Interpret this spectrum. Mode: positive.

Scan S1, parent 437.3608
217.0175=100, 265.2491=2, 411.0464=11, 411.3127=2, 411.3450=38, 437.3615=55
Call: Best ion formula, uncertain: C27H49O4+. May be an in-source fragment. Much of the strong signal is not assigned to this ion. RT = 9.2 min

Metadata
Species: Rattus norvegicus
Preparation in this study: Lipid extraction from supraspinatus muscle.
Material: supraspinatus muscle
Health: rotator cuff tear
Setting: left shoulder
Time: 60 days after surgery
Data set: Metabolomics Workbench ST000666 - GNPS - Rat Rotator Cuff Lipidomics
Accession: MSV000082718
